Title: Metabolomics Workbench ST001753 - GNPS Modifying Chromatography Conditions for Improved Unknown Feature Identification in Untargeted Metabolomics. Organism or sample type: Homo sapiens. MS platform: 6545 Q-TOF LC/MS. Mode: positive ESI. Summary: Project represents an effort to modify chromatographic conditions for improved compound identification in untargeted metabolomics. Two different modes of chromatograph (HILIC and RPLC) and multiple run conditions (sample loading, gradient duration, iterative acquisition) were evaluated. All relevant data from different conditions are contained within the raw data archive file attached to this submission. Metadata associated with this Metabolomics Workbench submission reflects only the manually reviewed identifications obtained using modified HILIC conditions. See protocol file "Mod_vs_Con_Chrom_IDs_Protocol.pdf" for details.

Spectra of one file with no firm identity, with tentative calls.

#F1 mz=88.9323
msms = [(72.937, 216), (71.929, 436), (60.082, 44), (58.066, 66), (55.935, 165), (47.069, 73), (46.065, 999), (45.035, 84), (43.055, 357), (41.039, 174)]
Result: Likely iron adduct ion: FeHO2+.

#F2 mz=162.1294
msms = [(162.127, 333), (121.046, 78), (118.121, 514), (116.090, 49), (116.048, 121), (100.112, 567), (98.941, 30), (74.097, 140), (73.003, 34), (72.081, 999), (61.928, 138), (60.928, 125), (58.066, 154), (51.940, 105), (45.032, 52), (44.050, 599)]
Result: Low-mass fragments fit 100.112 C6H14N+, 72.081 C4H10N+, 58.066 C3H8N+, 44.050 C2H6N+. No formula scored well. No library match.

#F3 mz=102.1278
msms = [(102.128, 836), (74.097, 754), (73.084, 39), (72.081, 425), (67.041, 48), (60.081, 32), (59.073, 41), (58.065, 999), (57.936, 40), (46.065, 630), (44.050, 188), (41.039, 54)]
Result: [M+H]+ of C6H15N, probably Triethylamine, CCN(CC)CC. Class: Organonitrogen compounds.
Assigned peaks: 102.128: C6H16N+ (precursor); 74.097: C4H12N+ (C2H4 lost); 72.081: C4H10N+ (C2H6 lost); 58.065: C3H8N+ (C3H8 lost); 46.065: C2H8N+ (C4H8 lost); 44.050: C2H6N+ (C4H10 lost); 41.039: C3H5+ (C3H11N lost)
Possible structures for C6H15N [M+H]+ (probability): Triethylamine, CCN(CC)CC (0.80); other (0.20)

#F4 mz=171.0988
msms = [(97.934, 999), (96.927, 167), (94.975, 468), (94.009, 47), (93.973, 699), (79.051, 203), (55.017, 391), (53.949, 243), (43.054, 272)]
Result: Low-mass fragments fit 43.054 C3H7+. No formula scored well. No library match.

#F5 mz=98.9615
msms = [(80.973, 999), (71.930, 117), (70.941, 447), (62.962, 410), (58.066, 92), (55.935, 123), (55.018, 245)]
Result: Likely inorganic or metal-containing ion.

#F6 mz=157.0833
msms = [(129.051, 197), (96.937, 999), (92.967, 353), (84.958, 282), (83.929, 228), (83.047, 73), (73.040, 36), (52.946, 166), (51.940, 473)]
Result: Likely inorganic or metal-containing ion.

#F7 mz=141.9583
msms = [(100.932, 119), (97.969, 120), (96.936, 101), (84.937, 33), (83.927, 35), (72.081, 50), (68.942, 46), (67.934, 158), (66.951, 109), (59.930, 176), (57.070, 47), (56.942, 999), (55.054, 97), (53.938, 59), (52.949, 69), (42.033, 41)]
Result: Likely inorganic or metal-containing ion.

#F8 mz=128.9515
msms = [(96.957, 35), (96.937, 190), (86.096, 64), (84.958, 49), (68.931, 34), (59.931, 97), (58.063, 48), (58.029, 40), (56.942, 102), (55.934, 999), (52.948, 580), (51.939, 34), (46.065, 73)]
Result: Likely inorganic or metal-containing ion.

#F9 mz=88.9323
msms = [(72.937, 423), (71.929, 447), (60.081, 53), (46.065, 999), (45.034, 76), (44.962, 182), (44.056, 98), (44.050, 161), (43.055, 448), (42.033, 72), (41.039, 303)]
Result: Likely iron adduct ion: FeHO2+.

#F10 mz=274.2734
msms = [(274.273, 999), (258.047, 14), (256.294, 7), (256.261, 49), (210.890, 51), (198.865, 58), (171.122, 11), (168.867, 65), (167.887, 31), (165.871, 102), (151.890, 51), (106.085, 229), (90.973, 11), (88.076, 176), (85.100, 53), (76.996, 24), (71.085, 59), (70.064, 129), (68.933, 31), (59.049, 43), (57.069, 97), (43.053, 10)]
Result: The ion is C16H36NO2+.

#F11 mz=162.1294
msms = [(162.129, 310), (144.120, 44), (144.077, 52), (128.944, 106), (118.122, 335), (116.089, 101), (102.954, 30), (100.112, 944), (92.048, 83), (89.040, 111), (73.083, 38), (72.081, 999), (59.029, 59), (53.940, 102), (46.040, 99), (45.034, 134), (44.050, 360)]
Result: Precursor loses C2H6O to 116.089. Low-mass fragments fit 100.112 C6H14N+, 44.050 C2H6N+. No formula scored well. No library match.

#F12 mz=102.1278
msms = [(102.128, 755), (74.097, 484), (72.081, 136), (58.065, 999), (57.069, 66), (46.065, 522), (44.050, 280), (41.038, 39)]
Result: [M+H]+ of C6H15N, probably Triethylamine, CCN(CC)CC. Class: Organonitrogen compounds.
Assigned peaks: 102.128: C6H16N+ (precursor); 74.097: C4H12N+ (C2H4 lost); 72.081: C4H10N+ (C2H6 lost); 58.065: C3H8N+ (C3H8 lost); 57.069: C4H9+ (C2H7N lost); 46.065: C2H8N+ (C4H8 lost); 44.050: C2H6N+ (C4H10 lost)
Possible structures for C6H15N [M+H]+ (probability): Triethylamine, CCN(CC)CC (0.80); other (0.20)

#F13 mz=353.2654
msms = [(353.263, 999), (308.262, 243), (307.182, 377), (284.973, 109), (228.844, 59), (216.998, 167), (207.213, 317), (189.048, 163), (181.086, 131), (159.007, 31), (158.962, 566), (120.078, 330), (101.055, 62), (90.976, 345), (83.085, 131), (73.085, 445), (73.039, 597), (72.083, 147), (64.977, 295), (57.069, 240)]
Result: Low-mass fragments fit 83.085 C6H11+, 73.039 C2H5N2O+, 57.069 C4H9+. No formula scored well. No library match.

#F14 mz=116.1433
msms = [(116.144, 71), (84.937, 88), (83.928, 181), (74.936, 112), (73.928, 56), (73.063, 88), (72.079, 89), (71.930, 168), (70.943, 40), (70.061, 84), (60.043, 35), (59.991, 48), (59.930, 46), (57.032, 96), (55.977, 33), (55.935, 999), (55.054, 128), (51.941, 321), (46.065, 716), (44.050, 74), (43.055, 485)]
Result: Likely formula C7H17N ([M+H]+, ion C7H18N+). Much of the strong signal is not assigned to this ion.

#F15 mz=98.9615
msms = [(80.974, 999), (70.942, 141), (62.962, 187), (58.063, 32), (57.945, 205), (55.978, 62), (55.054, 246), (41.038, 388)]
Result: Likely inorganic or metal-containing ion.

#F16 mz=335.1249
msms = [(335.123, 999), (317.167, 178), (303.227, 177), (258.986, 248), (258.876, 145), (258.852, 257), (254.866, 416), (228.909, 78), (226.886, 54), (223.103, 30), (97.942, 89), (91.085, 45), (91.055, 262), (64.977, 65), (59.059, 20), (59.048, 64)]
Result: Low-mass fragments fit 91.085 C3H11N2O+, 91.055 C7H7+. Possible markers: 91.055 (benzyl or tropylium). No formula scored well. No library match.

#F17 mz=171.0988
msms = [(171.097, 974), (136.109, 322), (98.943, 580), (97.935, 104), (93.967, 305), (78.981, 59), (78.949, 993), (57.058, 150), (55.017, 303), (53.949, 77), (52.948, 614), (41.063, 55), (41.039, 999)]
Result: Low-mass fragments fit 55.017 C3H3O+. No formula scored well. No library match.

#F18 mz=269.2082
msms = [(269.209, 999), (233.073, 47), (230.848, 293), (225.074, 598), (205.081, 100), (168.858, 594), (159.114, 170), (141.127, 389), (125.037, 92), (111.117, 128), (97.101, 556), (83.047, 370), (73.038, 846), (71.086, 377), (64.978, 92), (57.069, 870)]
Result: Low-mass fragments fit 71.086 C5H11+, 57.069 C4H9+. No formula scored well. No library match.

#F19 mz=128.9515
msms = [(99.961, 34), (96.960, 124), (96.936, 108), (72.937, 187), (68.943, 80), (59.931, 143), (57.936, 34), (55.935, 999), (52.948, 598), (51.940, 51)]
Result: Likely inorganic or metal-containing ion.
